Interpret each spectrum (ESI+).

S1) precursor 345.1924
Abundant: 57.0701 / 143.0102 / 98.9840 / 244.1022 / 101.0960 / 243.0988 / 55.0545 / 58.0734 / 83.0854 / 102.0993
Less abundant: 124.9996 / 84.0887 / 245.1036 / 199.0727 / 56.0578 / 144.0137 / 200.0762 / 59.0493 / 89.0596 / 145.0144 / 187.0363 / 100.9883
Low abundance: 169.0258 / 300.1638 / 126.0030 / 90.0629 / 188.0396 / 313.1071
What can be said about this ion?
Fragments with one fitting formula: 101.0960 C6H13O+, 89.0596 C4H9O2+, 83.0854 C6H11+, 59.0493 C3H7O+, 57.0701 C4H9+, 55.0545 C4H7+. Retention time: 5.0 min.

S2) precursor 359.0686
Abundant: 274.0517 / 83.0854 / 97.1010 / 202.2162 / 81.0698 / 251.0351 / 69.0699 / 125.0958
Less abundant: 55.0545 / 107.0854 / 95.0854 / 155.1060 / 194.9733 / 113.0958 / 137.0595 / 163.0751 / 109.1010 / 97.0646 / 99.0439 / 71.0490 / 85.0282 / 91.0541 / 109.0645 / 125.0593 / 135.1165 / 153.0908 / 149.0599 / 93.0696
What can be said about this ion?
Fragments with one fitting formula: 155.1060 C9H15O2+, 153.0908 C9H13O2+, 137.0595 C8H9O2+, 135.1165 C10H15+, 125.0958 C8H13O+, 125.0593 C7H9O2+, 113.0958 C7H13O+, 109.1010 C8H13+, 109.0645 C7H9O+, 107.0854 C8H11+, 99.0439 C5H7O2+, 97.1010 C7H13+, 97.0646 C6H9O+, 95.0854 C7H11+, 93.0696 C7H9+, 91.0541 C7H7+, 85.0282 C4H5O2+, 83.0854 C6H11+, 81.0698 C6H9+, 71.0490 C4H7O+, 69.0699 C5H9+, 55.0545 C4H7+. Retention time: 4.8 min.

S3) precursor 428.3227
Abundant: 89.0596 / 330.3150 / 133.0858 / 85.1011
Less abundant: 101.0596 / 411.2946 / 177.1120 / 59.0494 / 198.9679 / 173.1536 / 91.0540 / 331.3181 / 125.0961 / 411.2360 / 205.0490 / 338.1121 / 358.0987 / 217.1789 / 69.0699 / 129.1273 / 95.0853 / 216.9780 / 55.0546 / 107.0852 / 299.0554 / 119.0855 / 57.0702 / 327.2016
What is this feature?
Fragments with one fitting formula: 173.1536 C10H21O2+, 133.0858 C6H13O3+, 129.1273 C8H17O+, 125.0961 C8H13O+, 119.0855 C9H11+, 107.0852 C8H11+, 101.0596 C5H9O2+, 95.0853 C7H11+, 91.0540 C7H7+, 89.0596 C4H9O2+, 85.1011 C6H13+, 69.0699 C5H9+, 59.0494 C3H7O+, 57.0702 C4H9+, 55.0546 C4H7+. Retention time: 4.9 min.

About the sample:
Source given for the study: built environment
Instrument: Q Exactive
Study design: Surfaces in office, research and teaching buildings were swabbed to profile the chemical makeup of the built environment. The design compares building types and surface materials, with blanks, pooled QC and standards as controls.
Setting: research building
Method: C18 positive ESI Q Exactive Plus
Surface location: floor_Lab
Material: linoleum surface swab
Extract: 50% ethanol
Study: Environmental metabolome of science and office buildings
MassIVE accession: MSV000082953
